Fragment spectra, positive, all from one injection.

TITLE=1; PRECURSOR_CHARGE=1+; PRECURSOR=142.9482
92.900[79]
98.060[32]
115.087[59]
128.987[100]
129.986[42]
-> Reads as inorganic or metal-containing ion. (p = 0.65). tR 1.0 min.

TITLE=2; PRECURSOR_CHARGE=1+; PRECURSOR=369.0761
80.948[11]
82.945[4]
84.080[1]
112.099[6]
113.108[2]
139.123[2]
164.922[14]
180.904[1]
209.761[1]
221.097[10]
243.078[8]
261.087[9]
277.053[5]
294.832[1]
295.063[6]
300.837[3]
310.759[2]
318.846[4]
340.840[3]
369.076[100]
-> Formula: undetermined. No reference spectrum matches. tR 0.7 min.

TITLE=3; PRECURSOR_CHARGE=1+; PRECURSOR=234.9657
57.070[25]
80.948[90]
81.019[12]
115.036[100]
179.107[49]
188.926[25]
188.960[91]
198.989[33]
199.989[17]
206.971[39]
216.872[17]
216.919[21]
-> Neutral losses: CO to 206.971, HCl to 198.989, CH2O2 to 188.960. Formula: undetermined. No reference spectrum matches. tR 0.7 min.

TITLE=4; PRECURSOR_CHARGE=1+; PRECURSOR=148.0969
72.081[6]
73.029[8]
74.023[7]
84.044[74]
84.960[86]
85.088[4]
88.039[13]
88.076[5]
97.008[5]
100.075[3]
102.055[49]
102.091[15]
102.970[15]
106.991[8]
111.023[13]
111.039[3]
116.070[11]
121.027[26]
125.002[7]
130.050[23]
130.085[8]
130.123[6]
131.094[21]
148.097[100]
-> Composition C6H14NO3+; not identified further. (p = 0.96). tR 0.7 min.
Peak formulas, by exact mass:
  m/z 148.097 C6H14NO3+ precursor
  m/z 116.070 C5H10NO2+ loss of CH4O
  m/z 102.091 C5H12NO+ loss of CH2O2
  m/z 102.055 C4H8NO2+ loss of C2H6O
  m/z 100.075 C5H10NO+ loss of CH4O2
  m/z 88.076 C4H10NO+ loss of C2H4O2
  m/z 88.039 C3H6NO2+ loss of C3H8O
  m/z 84.044 C4H6NO+ loss of C2H8O2
  m/z 74.023 C2H4NO2+ loss of C4H10O
  m/z 73.029 C3H5O2+ loss of C3H9NO
  m/z 72.081 C4H10N+ loss of C2H4O3

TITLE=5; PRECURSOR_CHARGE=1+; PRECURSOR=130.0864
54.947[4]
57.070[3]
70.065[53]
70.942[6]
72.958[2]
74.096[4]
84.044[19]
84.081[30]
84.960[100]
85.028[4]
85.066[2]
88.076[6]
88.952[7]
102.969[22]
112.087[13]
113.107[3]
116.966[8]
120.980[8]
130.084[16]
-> Likely formula C6H11NO2 ([M+H]+, ion C6H12NO2+). tR 1.0 min.

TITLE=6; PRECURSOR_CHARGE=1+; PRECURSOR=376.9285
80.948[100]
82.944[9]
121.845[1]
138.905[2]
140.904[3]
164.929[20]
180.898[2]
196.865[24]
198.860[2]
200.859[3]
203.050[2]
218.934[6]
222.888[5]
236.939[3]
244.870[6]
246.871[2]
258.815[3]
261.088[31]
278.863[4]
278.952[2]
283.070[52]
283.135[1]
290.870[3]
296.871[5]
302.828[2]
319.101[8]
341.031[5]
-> Reads as inorganic or metal-containing ion. (p = 0.80). tR 0.7 min.

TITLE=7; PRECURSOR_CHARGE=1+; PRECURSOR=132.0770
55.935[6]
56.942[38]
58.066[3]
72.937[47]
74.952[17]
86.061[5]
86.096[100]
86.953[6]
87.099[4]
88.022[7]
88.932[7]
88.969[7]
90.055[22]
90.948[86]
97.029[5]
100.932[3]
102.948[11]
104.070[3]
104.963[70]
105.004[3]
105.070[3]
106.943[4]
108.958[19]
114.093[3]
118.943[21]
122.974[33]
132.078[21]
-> Composition C4H10N3O2+; not identified further. Much of the strong signal is not assigned to this ion. tR 0.8 min.

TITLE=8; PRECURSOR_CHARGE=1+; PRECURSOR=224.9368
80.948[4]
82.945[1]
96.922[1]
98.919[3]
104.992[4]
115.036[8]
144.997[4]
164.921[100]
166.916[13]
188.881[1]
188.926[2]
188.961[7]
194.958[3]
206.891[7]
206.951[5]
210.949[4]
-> Reads as inorganic or metal-containing ion. (p = 0.65). tR 0.7 min.

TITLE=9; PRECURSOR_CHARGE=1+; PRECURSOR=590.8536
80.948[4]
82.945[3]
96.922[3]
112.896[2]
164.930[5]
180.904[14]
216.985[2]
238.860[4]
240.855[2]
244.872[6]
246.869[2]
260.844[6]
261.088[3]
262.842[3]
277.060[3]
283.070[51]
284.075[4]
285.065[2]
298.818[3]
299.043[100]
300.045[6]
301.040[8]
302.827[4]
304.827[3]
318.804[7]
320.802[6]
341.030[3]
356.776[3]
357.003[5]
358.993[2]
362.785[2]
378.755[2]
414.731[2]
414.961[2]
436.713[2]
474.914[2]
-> Reads as inorganic or metal-containing ion. (p = 0.65). tR 0.6 min.

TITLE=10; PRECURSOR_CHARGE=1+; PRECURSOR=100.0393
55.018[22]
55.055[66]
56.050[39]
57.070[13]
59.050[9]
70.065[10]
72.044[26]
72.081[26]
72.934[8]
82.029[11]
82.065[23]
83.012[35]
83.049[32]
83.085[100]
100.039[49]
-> Likely formula C4H5NO2 ([M+H]+, ion C4H6NO2+). tR 0.8 min.

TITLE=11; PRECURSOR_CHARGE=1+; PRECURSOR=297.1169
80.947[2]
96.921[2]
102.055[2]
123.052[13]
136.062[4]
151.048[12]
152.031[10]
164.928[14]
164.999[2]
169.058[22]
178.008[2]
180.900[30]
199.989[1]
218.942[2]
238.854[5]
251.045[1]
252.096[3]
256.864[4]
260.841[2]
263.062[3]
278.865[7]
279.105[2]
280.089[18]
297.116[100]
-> Likely formula C10H18N4O5 ([M+Na]+, ion C10H18N4NaO5+). tR 0.7 min.

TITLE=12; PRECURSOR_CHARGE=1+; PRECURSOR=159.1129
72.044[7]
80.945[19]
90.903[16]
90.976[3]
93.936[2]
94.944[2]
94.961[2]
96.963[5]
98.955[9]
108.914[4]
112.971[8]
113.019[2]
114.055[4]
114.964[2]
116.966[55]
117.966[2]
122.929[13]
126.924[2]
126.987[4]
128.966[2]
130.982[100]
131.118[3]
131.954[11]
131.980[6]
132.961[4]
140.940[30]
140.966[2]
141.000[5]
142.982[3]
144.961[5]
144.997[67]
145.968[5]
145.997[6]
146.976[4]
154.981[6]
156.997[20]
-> Tentative composition C7H15N2O2+. This spectrum alone may not be enough to confirm it. Much of the strong signal is not assigned to this ion. tR 0.9 min.

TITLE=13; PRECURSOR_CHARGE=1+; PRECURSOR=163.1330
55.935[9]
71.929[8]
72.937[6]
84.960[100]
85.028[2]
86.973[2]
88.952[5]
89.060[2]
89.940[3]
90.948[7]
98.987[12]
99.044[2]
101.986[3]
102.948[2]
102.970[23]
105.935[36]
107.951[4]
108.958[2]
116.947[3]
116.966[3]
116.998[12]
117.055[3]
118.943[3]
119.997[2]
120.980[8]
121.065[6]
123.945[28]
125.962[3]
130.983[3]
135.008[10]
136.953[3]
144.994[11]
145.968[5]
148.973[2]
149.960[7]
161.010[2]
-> Reads as inorganic or metal-containing ion. (p = 0.80). tR 0.8 min.

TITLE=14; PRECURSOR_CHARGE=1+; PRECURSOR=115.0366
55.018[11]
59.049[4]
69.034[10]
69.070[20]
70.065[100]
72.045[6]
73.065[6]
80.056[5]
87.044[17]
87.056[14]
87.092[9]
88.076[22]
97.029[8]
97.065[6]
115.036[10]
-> Formula: undetermined. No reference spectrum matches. tR 0.9 min.

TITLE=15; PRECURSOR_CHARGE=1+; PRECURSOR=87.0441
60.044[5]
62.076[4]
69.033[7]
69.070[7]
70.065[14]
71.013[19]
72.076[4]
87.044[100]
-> Neutral losses: H2O to 69.033. Formula: undetermined. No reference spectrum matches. tR 0.6 min.

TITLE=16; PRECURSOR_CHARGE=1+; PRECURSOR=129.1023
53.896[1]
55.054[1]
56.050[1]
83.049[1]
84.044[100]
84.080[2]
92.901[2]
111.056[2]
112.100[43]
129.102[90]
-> Likely formula C6H12N2O ([M+H]+, ion C6H13N2O+). (p = 0.73). tR 0.6 min.
Peak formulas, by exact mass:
  m/z 129.102 C6H13N2O+ precursor
  m/z 84.044 C4H6NO+ loss of C2H7N

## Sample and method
Species: Mus musculus
Instrument: Q Exactive HF
Material: pancreatic islets
Project: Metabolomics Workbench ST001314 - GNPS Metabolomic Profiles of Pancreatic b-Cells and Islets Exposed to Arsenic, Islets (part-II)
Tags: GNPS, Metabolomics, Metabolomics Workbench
